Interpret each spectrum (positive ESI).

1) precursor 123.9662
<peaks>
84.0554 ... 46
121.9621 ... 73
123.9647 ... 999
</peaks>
Reads as inorganic or metal-containing ion. This scan alone may not settle the call. (p = 0.73). Retention 10.3 min.

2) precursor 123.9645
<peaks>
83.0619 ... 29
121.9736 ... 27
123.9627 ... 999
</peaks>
Reads as inorganic or metal-containing ion. This scan alone may not settle the call. (p = 0.76). Retention 10.3 min.

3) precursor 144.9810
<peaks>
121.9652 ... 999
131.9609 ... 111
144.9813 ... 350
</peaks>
Reads as inorganic or metal-containing ion. (p = 0.80). Retention 9.9 min.

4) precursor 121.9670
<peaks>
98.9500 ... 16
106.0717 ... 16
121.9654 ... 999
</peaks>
Reads as inorganic or metal-containing ion. This scan alone may not settle the call. (p = 0.78). Retention 10.3 min.

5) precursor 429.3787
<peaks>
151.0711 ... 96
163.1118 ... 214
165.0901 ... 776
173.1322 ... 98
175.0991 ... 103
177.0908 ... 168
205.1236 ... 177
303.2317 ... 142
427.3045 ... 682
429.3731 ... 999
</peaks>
Fragments with one fitting formula: 173.1322 C13H17+, 163.1118 C11H15O+. Retention 9.7 min.

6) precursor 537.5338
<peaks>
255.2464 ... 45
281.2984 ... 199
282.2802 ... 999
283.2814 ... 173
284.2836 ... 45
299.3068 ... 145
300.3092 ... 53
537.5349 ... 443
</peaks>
Ion formula C34H69N2O2+; adduct and structure open. This scan alone may not settle the call. Retention 10.4 min.

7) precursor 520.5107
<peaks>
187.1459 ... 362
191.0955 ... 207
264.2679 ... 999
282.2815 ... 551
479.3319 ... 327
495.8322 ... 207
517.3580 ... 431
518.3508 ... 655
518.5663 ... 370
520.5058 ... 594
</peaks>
Ion formula C34H66NO2+; adduct and structure open. This scan alone may not settle the call. Retention 9.9 min.

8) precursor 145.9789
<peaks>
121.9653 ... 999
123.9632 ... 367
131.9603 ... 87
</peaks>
Reads as inorganic or metal-containing ion. (p = 0.80). Retention 10.3 min.

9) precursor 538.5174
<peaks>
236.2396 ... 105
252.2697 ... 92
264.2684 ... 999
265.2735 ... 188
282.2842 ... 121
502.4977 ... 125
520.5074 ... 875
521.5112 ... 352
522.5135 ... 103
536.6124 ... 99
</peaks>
Probably Cer 34:1;O2, C34H67NO3, as [M+H]+. This scan alone may not settle the call. (p = 0.83). Retention 9.9 min.
Assigned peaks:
m/z 264.2684 C18H34N+
m/z 502.4977 C34H64NO+
m/z 520.5074 C34H66NO2+

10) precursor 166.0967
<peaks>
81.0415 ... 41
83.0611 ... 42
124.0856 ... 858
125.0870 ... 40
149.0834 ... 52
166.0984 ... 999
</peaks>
C8H12N3O+; most likely C8H11N3O as [M+H]+. No structure assigned. This scan alone may not settle the call. (p = 0.84). Retention 9.9 min.
Possible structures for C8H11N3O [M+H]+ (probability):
N-(2,5-dimethylpyrimidin-4-yl)acetamide, CC(=O)Nc1nc(C)ncc1C (in silico): 0.06
N-(2,6-dimethylpyrimidin-4-yl)acetamide, CC(=O)Nc1cc(C)nc(C)n1 (in silico): 0.05
N-(4,6-dimethylpyrimidin-2-yl)acetamide, CC(=O)Nc1nc(C)cc(C)n1: 0.05
other: 0.84
Assigned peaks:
m/z 83.0611 C4H7N2+
m/z 124.0856 C6H10N3+
m/z 166.0984 C8H12N3O+ precursor

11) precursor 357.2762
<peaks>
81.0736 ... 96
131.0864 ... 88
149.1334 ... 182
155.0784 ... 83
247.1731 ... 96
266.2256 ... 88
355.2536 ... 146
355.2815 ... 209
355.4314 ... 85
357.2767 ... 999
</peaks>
Best ion formula, uncertain: C24H37O2+. This scan alone may not settle the call. Retention 9.7 min.

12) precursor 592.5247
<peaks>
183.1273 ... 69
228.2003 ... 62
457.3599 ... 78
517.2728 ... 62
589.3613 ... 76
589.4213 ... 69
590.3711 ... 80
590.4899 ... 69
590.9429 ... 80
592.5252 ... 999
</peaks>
Best ion formula, uncertain: C35H71NNaO4+. Another ion of the same compound would help confirm this. Retention 9.6 min.

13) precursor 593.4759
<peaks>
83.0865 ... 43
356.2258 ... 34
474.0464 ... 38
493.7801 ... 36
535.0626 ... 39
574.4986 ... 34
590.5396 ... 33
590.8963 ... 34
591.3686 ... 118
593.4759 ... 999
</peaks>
Best ion formula, uncertain: C36H65O6+. This scan alone may not settle the call. Retention 10.2 min.

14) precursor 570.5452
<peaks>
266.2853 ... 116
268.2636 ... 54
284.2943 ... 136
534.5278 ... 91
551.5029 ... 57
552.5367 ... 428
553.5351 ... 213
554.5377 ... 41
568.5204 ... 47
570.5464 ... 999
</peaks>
Ion formula C35H72NO4+; adduct and structure open. This scan alone may not settle the call. Retention 9.6 min.

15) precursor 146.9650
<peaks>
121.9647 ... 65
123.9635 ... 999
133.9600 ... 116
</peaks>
Reads as inorganic or metal-containing ion. (p = 0.80). Retention 10.5 min.

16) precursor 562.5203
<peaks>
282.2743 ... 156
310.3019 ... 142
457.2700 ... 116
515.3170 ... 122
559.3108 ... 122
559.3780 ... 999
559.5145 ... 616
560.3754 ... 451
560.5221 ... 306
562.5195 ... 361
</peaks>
Best ion formula, uncertain: C36H68NO3+. This scan alone may not settle the call. Some main peaks are unassigned, so the spectrum may be mixed. Retention 10.4 min.

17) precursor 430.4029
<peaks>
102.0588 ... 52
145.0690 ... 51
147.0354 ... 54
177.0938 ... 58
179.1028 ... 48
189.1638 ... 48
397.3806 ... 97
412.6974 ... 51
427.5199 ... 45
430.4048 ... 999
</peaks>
Best ion formula, uncertain: C29H52NO+. Retention 9.9 min.

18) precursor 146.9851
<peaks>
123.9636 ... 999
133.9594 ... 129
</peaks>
Reads as inorganic or metal-containing ion. (p = 0.80). Retention 9.9 min.

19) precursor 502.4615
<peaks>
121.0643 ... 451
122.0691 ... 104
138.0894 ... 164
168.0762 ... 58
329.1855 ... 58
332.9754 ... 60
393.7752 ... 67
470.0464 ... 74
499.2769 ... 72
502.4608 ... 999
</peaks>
[M+H]+ of C33H59NO2; a weak lead is N-[2-(4-hydroxyphenyl)ethyl]pentacosanamide, CCCCCCCCCCCCCCCCCCCCCCCCC(=O)NCCc1ccc(O)cc1 or something close to it. Retention 9.5 min.

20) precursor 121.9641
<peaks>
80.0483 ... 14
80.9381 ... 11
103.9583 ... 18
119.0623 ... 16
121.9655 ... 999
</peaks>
Reads as inorganic or metal-containing ion. This scan alone may not settle the call. (p = 0.72). Retention 10.1 min.

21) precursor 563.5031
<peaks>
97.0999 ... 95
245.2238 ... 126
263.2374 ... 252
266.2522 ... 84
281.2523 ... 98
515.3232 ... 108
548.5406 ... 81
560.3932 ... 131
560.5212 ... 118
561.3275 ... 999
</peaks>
Best ion formula, uncertain: C36H67O4+. Some main peaks are unassigned, so the spectrum may be mixed. Retention 10.3 min.

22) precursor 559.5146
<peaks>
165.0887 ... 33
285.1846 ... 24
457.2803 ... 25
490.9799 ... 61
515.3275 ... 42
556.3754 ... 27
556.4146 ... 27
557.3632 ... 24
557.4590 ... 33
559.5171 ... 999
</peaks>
Best ion formula, uncertain: C34H68N2NaO2+. Another ion of the same compound would help confirm this. Retention 10.4 min.

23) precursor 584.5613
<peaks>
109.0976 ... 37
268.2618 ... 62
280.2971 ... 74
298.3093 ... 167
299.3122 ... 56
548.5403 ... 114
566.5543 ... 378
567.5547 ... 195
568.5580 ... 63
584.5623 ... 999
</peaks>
Ion formula C36H74NO4+; adduct and structure open. This scan alone may not settle the call. Retention 9.9 min.

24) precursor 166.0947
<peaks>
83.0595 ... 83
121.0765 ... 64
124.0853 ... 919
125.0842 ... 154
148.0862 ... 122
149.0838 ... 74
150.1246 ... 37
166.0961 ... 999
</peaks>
Fragments with one fitting formula: 148.0862 C8H10N3+, 83.0595 C4H7N2+. Retention 10.2 min.

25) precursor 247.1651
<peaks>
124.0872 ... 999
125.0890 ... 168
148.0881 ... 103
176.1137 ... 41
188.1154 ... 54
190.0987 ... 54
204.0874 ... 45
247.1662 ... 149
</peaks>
Best ion formula, uncertain: C12H19N6+. This scan alone may not settle the call. (p = 0.86). Retention 9.6 min.
Assigned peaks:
m/z 124.0872 C6H10N3+
m/z 247.1662 C12H19N6+ precursor

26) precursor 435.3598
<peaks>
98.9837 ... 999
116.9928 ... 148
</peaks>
[M+H]+ of C24H51O4P; best candidate, uncertain: Tris(2-ethylhexyl)phosphate, CCCCC(CC)COP(=O)(OCC(CC)CCCC)OCC(CC)CCCC. Likely class: Organic phosphoric acids and derivatives. (p = 0.68). Retention 9.9 min.
Possible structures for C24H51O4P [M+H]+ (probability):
Tris(2-ethylhexyl)phosphate, CCCCC(CC)COP(=O)(OCC(CC)CCCC)OCC(CC)CCCC: 0.68
dodecyl dihexyl phosphate, CCCCCCCCCCCCOP(=O)(OCCCCCC)OCCCCCC: 0.05
other: 0.27
Assigned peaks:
m/z 98.9837 H4O4P+

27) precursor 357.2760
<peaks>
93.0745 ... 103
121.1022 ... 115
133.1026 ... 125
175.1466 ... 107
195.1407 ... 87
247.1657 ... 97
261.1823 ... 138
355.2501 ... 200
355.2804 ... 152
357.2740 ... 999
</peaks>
Unassigned. Retention 10.2 min.

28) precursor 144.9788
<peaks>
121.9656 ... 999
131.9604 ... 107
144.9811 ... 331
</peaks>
Reads as inorganic or metal-containing ion. This scan alone may not settle the call. (p = 0.78). Retention 9.8 min.

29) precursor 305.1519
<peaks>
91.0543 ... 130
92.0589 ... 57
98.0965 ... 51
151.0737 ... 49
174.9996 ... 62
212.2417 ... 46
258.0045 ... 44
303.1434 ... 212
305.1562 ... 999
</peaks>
Fragments with one fitting formula: 98.0965 C6H12N+, 91.0543 C7H7+. Often a marker: 91.0543 (benzyl or tropylium); isomers are possible. Retention 9.9 min.

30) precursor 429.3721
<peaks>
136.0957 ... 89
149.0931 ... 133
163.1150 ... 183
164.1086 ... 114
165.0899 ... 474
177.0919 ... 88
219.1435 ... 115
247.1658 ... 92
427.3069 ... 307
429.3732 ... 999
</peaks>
Ion formula C29H49O2+; adduct and structure open. Retention 9.7 min.

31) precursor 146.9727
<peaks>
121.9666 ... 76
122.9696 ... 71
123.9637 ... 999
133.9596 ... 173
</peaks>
Reads as inorganic or metal-containing ion. (p = 0.80). Retention 10.4 min.

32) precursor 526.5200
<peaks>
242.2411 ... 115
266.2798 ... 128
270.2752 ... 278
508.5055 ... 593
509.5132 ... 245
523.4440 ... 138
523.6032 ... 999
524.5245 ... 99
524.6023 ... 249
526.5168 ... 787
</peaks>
Best ion formula, uncertain: C33H68NO3+. Some main peaks are unassigned, so the spectrum may be mixed. Retention 9.7 min.

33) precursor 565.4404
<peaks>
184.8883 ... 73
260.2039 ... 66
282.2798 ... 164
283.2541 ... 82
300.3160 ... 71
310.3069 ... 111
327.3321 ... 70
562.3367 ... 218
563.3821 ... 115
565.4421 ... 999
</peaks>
Best ion formula, uncertain: C32H62NaO6+. Another ion of the same compound would help confirm this. Retention 9.7 min.

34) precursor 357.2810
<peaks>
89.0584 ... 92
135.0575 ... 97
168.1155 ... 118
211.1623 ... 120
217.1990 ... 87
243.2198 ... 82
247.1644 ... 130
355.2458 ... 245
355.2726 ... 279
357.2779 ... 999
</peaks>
Not annotated. Retention 10.2 min.

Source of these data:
Source: Homo sapiens
MS platform: maXis
Study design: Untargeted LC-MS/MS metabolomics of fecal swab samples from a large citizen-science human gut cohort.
Clinical group: unhealthy (not otherwise specified)
Extract: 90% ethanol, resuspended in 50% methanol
Material: feces
Study: AmericanGut3K dataset
Keywords: Fecal
